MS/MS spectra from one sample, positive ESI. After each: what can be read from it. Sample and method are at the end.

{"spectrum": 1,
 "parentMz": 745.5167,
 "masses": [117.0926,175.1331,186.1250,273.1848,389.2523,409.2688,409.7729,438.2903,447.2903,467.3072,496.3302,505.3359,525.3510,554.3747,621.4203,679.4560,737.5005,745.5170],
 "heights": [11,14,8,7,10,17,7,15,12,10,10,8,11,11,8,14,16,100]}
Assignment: Fragments with one fitting formula: 117.0926 C6H13O2+. No formula scored well. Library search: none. Observed at 10.4 min.

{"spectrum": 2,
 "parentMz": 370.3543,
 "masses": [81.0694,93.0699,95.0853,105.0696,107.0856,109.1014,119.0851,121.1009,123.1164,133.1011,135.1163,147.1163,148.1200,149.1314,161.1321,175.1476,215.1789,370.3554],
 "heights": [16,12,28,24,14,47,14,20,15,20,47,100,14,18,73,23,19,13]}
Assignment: Ion formula probably C27H45+. The selected precursor is its M+1 isotope peak. (p = 0.80). Observed at 10.4 min.

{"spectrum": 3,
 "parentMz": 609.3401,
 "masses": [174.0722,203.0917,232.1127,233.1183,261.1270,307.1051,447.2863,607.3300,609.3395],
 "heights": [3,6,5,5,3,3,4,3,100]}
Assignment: Neutral losses: C6H10O5 to 447.2863. Ion formula probably C34H50NaO8+. A better scan would help confirm this. (p = 0.67). Observed at 10.5 min.

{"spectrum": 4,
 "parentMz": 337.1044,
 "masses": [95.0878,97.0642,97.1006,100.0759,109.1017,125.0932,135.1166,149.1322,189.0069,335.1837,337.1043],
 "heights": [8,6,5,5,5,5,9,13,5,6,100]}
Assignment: Ion formula probably C18H18NaO5+. This ion alone may not settle the call. Observed at 10.6 min.

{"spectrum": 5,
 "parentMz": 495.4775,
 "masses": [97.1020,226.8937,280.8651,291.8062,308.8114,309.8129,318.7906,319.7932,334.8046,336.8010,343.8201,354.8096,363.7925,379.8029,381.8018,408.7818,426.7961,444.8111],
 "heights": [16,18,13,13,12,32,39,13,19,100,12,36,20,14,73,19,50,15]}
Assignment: Ion formula probably C32H63O3+. A better scan would help confirm this. Some main peaks are unassigned, so the spectrum may be mixed. Observed at 10.7 min.

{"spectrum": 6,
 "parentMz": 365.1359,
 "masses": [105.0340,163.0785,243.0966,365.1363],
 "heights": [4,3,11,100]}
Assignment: Ion formula probably C20H22NaO5+. (p = 0.59). Observed at 10.7 min.

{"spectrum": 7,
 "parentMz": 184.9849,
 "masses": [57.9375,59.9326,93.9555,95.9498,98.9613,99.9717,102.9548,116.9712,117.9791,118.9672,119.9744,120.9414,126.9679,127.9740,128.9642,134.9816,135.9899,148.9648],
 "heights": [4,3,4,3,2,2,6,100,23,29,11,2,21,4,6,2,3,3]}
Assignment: Reads as inorganic or metal-containing ion. (p = 0.80). Observed at 10.9 min.

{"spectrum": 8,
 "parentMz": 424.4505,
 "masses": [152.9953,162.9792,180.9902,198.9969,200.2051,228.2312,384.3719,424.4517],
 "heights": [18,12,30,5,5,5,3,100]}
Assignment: Ion formula probably C28H58NO+. A better scan would help confirm this. Observed at 10.9 min.

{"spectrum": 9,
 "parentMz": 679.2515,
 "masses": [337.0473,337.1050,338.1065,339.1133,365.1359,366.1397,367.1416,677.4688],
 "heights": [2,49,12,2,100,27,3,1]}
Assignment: Candidate ion formulas, none certain: C40H39O10+, score 0.11. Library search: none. Observed at 10.9 min.

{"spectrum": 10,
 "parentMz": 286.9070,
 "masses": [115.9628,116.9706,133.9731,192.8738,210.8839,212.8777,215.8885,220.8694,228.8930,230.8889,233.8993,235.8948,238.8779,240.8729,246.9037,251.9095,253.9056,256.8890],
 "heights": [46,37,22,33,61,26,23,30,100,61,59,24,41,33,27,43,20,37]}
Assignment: Reads as inorganic or metal-containing ion. (p = 0.80). Observed at 10.9 min.

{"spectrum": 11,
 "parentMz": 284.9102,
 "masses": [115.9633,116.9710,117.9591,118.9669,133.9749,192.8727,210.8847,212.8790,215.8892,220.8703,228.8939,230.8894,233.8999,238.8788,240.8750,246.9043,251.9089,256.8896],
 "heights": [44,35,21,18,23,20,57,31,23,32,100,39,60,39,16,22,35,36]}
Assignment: Reads as inorganic or metal-containing ion. (p = 0.80). Observed at 11.2 min.

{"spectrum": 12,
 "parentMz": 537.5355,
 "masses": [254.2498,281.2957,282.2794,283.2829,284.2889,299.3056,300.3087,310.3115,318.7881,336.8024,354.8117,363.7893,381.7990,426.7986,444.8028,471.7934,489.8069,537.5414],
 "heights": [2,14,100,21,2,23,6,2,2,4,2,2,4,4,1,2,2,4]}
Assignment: Tentatively N-[2-(hexadecanoylamino)ethyl]hexadecanamide, CCCCCCCCCCCCCCCC(=O)NCCNC(=O)CCCCCCCCCCCCCCC or a related isomer (C34H68N2O2, [M+H]+). Likely class: Fatty Acyls. A better scan would help confirm this. (p = 0.53). Observed at 11.3 min.
Ranked candidates for C34H68N2O2 [M+H]+: N-[2-(hexadecanoylamino)ethyl]hexadecanamide, CCCCCCCCCCCCCCCC(=O)NCCNC(=O)CCCCCCCCCCCCCCC (0.53) | something else (0.47)

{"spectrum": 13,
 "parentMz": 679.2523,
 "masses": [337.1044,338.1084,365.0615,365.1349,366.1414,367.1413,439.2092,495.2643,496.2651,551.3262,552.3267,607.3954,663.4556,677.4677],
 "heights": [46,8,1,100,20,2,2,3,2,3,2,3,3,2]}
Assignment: Candidate ion formulas, none certain: C40H39O10+, score 0.35. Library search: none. Observed at 11.4 min.

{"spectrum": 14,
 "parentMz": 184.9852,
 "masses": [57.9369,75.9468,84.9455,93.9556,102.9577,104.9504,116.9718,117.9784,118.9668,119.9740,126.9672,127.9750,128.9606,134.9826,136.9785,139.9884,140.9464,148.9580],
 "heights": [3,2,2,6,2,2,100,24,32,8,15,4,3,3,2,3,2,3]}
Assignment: Reads as inorganic or metal-containing ion. (p = 0.80). Observed at 11.4 min.

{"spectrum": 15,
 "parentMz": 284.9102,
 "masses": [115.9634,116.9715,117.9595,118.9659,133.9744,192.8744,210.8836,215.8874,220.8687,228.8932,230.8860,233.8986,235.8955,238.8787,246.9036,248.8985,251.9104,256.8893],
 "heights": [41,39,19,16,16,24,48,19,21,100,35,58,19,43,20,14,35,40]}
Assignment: Reads as inorganic or metal-containing ion. (p = 0.80). Observed at 12.0 min.

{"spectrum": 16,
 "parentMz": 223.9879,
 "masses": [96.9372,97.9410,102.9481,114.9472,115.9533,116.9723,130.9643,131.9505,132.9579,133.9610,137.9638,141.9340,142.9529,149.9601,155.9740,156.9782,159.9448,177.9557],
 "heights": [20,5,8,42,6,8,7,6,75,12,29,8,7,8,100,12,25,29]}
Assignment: Reads as inorganic or metal-containing ion. (p = 0.80). Observed at 12.1 min.

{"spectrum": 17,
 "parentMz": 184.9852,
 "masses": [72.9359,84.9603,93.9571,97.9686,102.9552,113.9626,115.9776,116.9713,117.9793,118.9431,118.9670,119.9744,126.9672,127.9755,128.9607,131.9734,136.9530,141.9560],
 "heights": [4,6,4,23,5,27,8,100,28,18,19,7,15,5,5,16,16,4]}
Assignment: Reads as inorganic or metal-containing ion. (p = 0.80). Observed at 12.3 min.

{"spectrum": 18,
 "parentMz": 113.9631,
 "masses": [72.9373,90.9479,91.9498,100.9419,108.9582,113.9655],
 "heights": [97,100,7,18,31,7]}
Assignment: Reads as inorganic or metal-containing ion. (p = 0.80). Observed at 12.4 min.

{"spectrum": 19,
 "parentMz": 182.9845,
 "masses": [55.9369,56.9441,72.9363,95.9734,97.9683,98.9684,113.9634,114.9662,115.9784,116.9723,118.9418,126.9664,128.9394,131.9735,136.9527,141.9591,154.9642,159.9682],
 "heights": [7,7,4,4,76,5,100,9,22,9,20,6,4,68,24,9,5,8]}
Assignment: Reads as inorganic or metal-containing ion. (p = 0.80). Observed at 12.4 min.

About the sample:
Species: Homo sapiens
Acquired on: maXis
Preparation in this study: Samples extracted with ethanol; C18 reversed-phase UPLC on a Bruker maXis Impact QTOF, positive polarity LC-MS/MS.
Method: C18 RP-UPLC maXis Impact positive mode
Clinical group: healthy late preterm infant
Material: feces
Keywords: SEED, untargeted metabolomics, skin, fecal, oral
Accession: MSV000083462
